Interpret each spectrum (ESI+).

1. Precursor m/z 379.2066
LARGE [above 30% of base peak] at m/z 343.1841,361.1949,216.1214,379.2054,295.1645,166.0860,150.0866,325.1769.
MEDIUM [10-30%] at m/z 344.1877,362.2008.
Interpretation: Ranked ion formulas (unconfirmed): C16H31N2O8+ (score 0.65, explains 68%). Top candidate: [M+H]+ of C16H30N2O8. If C16H31N2O8+: assigned ions: 361.1949 C16H29N2O7+, 343.1841 C16H27N2O6+, 295.1645 C15H23N2O4+, 216.1214 C10H18NO4+, 166.0860 C9H12NO2+. Precursor loses H2O to 361.1949, 2 H2O to 343.1841. RT 0.7 min.

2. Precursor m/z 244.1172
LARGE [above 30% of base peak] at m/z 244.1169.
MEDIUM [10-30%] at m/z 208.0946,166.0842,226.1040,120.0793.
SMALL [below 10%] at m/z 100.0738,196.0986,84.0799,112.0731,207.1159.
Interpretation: Best ion formula, uncertain: C11H18NO5+. RT 0.7 min.
Peaks: 244.1169 C11H18NO5+ precursor | 208.0946 C11H14NO3+ (loss of 2 H2O) | 166.0842 C9H12NO2+ (loss of C2H6O3) | 120.0793 C8H10N+ | 100.0738 C5H10NO+ | 84.0799 C5H10N+

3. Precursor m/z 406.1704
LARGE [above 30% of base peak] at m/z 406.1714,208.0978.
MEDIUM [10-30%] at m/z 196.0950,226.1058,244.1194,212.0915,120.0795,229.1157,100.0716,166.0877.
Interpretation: Precursor loses C6H12O6 to 226.1058. Fragments with one fitting formula: 120.0795 C8H10N+. RT 0.7 min.

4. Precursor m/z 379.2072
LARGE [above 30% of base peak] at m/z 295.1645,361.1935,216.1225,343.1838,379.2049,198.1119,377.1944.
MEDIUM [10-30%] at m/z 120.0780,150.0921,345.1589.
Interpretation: Ranked ion formulas (unconfirmed): C16H31N2O8+ (score 0.58, explains 64%). Top candidate: [M+H]+ of C16H30N2O8. If C16H31N2O8+: fragments: 361.1935 C16H29N2O7+, 343.1838 C16H27N2O6+, 295.1645 C15H23N2O4+, 216.1225 C10H18NO4+, 198.1119 C10H16NO3+. Precursor loses H2O to 361.1935, 2 H2O to 343.1838. RT 0.7 min.

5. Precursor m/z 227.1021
LARGE [above 30% of base peak] at m/z 209.0902,227.1041,116.0688.
MEDIUM [10-30%] at m/z 181.0963,84.0421,83.8647,208.0921,166.0993,209.1375.
SMALL [below 10%] at m/z 84.0809.
Interpretation: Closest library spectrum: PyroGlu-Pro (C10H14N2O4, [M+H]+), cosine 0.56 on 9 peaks; too weak to name it. Ranked ion formulas (unconfirmed): C10H15N2O4+ (score 0.94, explains 45%). Top candidate: [M+H]+ of C10H14N2O4. If C10H15N2O4+: fragments: 209.0902 C10H13N2O3+, 181.0963 C9H13N2O2+, 116.0688 C5H10NO2+, 84.0809 C5H10N+. Precursor loses H2O to 209.0902, CH2O2 to 181.0963. RT 0.7 min.

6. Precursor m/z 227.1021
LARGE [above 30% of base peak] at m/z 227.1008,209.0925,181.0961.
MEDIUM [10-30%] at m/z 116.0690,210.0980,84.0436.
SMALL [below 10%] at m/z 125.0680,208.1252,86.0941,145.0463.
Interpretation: Ion formula C10H15N2O4+; adduct and structure open. This scan alone may not settle the call. RT 0.7 min.

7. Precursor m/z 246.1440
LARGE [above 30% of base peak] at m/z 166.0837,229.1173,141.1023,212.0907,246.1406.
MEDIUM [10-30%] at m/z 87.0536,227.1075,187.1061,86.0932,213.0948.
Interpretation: Ion formula C10H20N3O4+; adduct and structure open. RT 0.7 min.

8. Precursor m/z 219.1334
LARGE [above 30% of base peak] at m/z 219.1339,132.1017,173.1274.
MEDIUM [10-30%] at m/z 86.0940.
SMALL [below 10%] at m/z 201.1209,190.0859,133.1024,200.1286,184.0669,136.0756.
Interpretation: Tentatively Serylleucine, CC(C)CC(NC(=O)C(N)CO)C(=O)O or a related isomer (C9H18N2O4, [M+H]+). Likely class: Carboxylic acids and derivatives. RT 0.7 min.
Structure candidates for C9H18N2O4 [M+H]+, most likely first: Serylleucine, CC(C)CC(NC(=O)C(N)CO)C(=O)O: 0.43 | CC(C)CC(NC(=O)C(O)CN)C(=O)O: 0.08 | Ser-Ile, CCC(C)C(NC(=O)C(N)CO)C(=O)O: 0.04 | none of these: 0.45
Peaks: 219.1339 C9H19N2O4+ precursor | 201.1209 C9H17N2O3+ (loss of H2O) | 173.1274 C8H17N2O2+ (loss of CH2O2) | 136.0756 C8H10NO+ (loss of CH9NO3) | 132.1017 C6H14NO2+ (loss of C3H5NO2)

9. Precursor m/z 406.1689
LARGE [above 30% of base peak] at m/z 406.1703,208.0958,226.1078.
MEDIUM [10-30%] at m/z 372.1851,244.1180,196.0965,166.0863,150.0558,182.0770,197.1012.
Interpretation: Fragments with one fitting formula: 166.0863 C9H12NO2+. RT 0.7 min.

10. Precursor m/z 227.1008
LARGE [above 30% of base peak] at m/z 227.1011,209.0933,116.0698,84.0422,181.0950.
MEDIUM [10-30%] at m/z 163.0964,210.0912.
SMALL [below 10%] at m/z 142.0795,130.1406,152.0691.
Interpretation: Best ion formula, uncertain: C10H15N2O4+. This scan alone may not settle the call. RT 0.8 min.

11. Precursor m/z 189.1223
LARGE [above 30% of base peak] at m/z 143.1160,132.1010,86.0952.
MEDIUM [10-30%] at m/z 142.0826.
SMALL [below 10%] at m/z 75.0484,170.0264,171.1129,95.0498,146.0782,129.8784.
Interpretation: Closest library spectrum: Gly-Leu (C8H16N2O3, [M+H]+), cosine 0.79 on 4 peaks; too weak to name it. Ranked ion formulas (unconfirmed): C8H17N2O3+ (score 0.77, explains 43%). Top candidate: [M+H]+ of C8H16N2O3. If C8H17N2O3+: fragment formulas: 143.1160 C7H15N2O+, 132.1010 C6H14NO2+, 86.0952 C5H12N+. Precursor loses CH2O2 to 143.1160. RT 0.8 min.

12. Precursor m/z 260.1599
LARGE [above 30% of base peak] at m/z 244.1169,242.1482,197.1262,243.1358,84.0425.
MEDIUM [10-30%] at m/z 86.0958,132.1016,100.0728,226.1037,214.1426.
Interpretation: Likely formula C11H21N3O4 ([M+H]+, ion C11H22N3O4+). RT 0.8 min.

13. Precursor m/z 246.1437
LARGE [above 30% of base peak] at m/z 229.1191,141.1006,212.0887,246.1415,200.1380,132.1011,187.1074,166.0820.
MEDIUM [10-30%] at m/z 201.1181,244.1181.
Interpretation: Ion formula C10H20N3O4+; adduct and structure open. RT 0.8 min.

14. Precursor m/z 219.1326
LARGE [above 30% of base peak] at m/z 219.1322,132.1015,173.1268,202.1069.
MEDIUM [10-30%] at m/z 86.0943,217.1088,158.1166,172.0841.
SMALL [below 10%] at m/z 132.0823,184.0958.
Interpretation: Likely formula C9H18N2O4 ([M+H]+, ion C9H19N2O4+). RT 0.8 min.
Structure candidates for C9H18N2O4 [M+H]+, most likely first: Serylleucine, CC(C)CC(NC(=O)C(N)CO)C(=O)O: 0.14 | CC(C)CC(NC(=O)C(O)CN)C(=O)O: 0.09 | none of these: 0.77
Peaks: 219.1322 C9H19N2O4+ precursor | 202.1069 C9H16NO4+ (loss of NH3) | 184.0958 C9H14NO3+ (loss of H2O + NH3) | 173.1268 C8H17N2O2+ (loss of CH2O2) | 158.1166 C8H16NO2+ (loss of CH3NO2) | 132.1015 C6H14NO2+ (loss of C3H5NO2)

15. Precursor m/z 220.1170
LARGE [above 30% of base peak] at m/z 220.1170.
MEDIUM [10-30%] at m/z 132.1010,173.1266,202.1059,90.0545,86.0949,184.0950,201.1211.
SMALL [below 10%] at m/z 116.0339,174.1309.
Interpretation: Likely formula C9H17NO5 ([M+H]+, ion C9H18NO5+). RT 0.8 min.
Structure candidates for C9H17NO5 [M+H]+, most likely first: pantothenic acid, CC(C)(CO)C(O)C(=O)NCCC(=O)O: 0.30 | 2-(2,3-dihydroxypropanoylamino)-4-methylpentanoic acid, CC(C)CC(NC(=O)C(O)CO)C(=O)O (in silico): 0.04 | none of these: 0.66
Peaks: 220.1170 C9H18NO5+ precursor | 202.1059 C9H16NO4+ (loss of H2O) | 184.0950 C9H14NO3+ (loss of 2 H2O) | 132.1010 C6H14NO2+ (loss of C3H4O3) | 116.0339 C4H6NO3+ | 90.0545 C3H8NO2+ | 86.0949 C5H12N+

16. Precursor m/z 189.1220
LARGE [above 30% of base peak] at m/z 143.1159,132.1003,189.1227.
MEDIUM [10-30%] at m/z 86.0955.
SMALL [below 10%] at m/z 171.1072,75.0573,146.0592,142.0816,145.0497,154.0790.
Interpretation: Likely formula C8H16N2O3 ([M+H]+, ion C8H17N2O3+). Likely class: Carboxylic acids and derivatives. This scan alone may not settle the call. RT 0.8 min.
Structure candidates for C8H16N2O3 [M+H]+, most likely first: Gly-Ile, CCC(C)C(NC(=O)CN)C(=O)O: 0.15 | none of these: 0.85
Peaks: 189.1227 C8H17N2O3+ precursor | 143.1159 C7H15N2O+ (loss of CH2O2) | 132.1003 C6H14NO2+ (loss of C2H3NO) | 86.0955 C5H12N+

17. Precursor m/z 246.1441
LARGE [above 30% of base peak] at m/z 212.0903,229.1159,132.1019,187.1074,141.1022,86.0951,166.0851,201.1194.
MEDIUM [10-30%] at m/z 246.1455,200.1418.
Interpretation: Likely formula C10H19N3O4 ([M+H]+, ion C10H20N3O4+). Likely class: Carboxylic acids and derivatives. RT 0.8 min.
Peaks: 246.1455 C10H20N3O4+ precursor | 229.1159 C10H17N2O4+ (loss of NH3) | 187.1074 C8H15N2O3+ (loss of C2H5NO) | 166.0851 C9H12NO2+ (loss of CH8N2O2) | 141.1022 C7H13N2O+ | 132.1019 C6H14NO2+ | 86.0951 C5H12N+

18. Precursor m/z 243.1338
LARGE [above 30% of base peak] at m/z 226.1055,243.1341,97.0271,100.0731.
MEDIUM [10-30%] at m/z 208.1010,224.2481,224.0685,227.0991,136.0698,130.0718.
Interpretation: Likely formula C11H18N2O4 ([M+H]+, ion C11H19N2O4+). RT 0.8 min.

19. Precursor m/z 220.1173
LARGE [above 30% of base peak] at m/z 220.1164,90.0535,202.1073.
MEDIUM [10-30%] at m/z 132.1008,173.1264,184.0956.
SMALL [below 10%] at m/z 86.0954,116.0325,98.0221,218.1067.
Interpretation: Likely formula C9H17NO5 ([M+H]+, ion C9H18NO5+). This scan alone may not settle the call. RT 0.8 min.
Structure candidates for C9H17NO5 [M+H]+, most likely first: pantothenic acid, CC(C)(CO)C(O)C(=O)NCCC(=O)O: 0.27 | 2-(2,3-dihydroxypropanoylamino)-4-methylpentanoic acid, CC(C)CC(NC(=O)C(O)CO)C(=O)O (in silico): 0.04 | none of these: 0.69
Peaks: 220.1164 C9H18NO5+ precursor | 202.1073 C9H16NO4+ (loss of H2O) | 184.0956 C9H14NO3+ (loss of 2 H2O) | 132.1008 C6H14NO2+ (loss of C3H4O3) | 116.0325 C4H6NO3+ | 98.0221 C4H4NO2+ | 90.0535 C3H8NO2+ | 86.0954 C5H12N+

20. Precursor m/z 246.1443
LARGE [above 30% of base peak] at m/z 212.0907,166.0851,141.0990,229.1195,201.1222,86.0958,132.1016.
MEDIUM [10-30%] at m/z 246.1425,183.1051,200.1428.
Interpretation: Likely formula C10H19N3O4 ([M+H]+, ion C10H20N3O4+). RT 0.8 min.

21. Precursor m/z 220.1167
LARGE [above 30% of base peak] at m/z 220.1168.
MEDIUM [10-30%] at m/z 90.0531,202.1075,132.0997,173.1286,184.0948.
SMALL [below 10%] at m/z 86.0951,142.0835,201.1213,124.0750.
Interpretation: Ion formula C9H18NO5+; adduct and structure open. This scan alone may not settle the call. RT 0.8 min.

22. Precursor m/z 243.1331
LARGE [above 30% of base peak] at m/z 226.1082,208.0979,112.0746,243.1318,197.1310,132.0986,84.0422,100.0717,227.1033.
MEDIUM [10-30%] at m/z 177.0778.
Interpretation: Likely formula C11H18N2O4 ([M+H]+, ion C11H19N2O4+). RT 0.8 min.

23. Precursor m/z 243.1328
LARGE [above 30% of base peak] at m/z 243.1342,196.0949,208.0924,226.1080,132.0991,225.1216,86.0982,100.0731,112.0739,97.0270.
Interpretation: Best ion formula, uncertain: C11H19N2O4+. RT 0.8 min.

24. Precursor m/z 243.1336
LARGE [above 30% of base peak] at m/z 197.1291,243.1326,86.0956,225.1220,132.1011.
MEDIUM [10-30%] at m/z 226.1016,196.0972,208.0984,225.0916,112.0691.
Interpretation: Likely formula C11H18N2O4 ([M+H]+, ion C11H19N2O4+). RT 0.9 min.

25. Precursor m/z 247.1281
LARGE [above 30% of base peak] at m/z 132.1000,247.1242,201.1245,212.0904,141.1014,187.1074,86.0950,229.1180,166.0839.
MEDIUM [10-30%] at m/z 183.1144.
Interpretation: Precursor loses H2O + NH3 to 212.0904. Fragments with one fitting formula: 86.0950 C5H12N+. RT 0.9 min.

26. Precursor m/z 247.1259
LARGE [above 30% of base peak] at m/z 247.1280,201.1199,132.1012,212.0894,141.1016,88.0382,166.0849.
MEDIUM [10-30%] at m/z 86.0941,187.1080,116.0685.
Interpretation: Precursor loses CH2O2 to 201.1199. Fragments with one fitting formula: 88.0382 C3H6NO2+. RT 1.0 min.

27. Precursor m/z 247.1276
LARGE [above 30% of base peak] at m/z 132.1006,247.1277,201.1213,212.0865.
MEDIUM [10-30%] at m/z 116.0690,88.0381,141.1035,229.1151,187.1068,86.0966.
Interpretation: Tentatively aspartylleucine, CC(C)CC(NC(=O)C(N)CC(=O)O)C(=O)O or a related isomer (C10H18N2O5, [M+H]+). Likely class: Carboxylic acids and derivatives. RT 1.0 min.
Structure candidates for C10H18N2O5 [M+H]+, most likely first: aspartylleucine, CC(C)CC(NC(=O)C(N)CC(=O)O)C(=O)O: 0.58 | Asp-Ile, CCC(C)C(NC(=O)C(N)CC(=O)O)C(=O)O: 0.11 | none of these: 0.31
Peaks: 247.1277 C10H19N2O5+ precursor | 229.1151 C10H17N2O4+ (loss of H2O) | 201.1213 C9H17N2O3+ (loss of CH2O2) | 187.1068 C8H15N2O3+ (loss of C2H4O2) | 132.1006 C6H14NO2+ | 116.0690 C5H10NO2+ | 88.0381 C3H6NO2+ | 86.0966 C5H12N+

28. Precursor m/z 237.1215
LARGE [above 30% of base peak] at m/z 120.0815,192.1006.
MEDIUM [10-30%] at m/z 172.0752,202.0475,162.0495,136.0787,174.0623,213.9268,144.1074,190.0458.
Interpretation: Ion formula C12H17N2O3+; adduct and structure open. This scan alone may not settle the call. RT 1.0 min.

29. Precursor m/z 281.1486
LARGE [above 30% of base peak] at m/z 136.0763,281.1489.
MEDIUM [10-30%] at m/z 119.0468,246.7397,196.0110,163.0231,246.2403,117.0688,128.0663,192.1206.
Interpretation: Ion formula C14H21N2O4+; adduct and structure open. This scan alone may not settle the call. RT 1.0 min.

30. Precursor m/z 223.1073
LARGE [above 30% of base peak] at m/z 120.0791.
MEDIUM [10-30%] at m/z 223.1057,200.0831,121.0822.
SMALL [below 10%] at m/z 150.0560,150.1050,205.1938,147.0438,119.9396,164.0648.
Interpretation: Best ion formula, uncertain: C11H15N2O3+. RT 1.0 min.
Peaks: 223.1057 C11H15N2O3+ precursor | 147.0438 C9H7O2+ (loss of C2H8N2O) | 120.0791 C8H10N+

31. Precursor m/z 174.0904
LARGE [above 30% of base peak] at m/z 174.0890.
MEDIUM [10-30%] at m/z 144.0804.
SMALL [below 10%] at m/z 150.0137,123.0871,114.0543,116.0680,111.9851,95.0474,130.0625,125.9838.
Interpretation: Best ion formula, uncertain: C11H12NO+. RT 1.1 min.

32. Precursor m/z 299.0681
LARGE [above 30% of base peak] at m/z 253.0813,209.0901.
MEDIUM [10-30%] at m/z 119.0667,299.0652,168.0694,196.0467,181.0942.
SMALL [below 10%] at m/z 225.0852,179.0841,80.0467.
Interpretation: Ranked ion formulas (unconfirmed): C12H15N2O5S+ (score 0.14, explains 75%). RT 1.1 min.

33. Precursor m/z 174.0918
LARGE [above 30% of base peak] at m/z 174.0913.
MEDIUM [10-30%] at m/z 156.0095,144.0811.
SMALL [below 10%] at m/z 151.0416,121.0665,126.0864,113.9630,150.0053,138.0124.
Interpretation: Best ion formula, uncertain: C11H12NO+. This scan alone may not settle the call. RT 1.1 min.

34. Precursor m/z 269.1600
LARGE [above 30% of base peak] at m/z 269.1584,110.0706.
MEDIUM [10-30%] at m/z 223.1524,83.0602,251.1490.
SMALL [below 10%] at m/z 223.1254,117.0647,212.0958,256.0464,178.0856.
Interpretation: Likely formula C12H20N4O3 ([M+H]+, ion C12H21N4O3+). RT 1.1 min.

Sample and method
Species: Homo sapiens
Acquired on: maXis impact HD
Preparation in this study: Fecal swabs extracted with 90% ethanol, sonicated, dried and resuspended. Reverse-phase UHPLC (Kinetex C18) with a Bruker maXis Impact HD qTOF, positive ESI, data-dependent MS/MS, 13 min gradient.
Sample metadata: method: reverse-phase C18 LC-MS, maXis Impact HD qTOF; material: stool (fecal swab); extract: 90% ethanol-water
Project: American Gut Phase 1 - Metabolomics
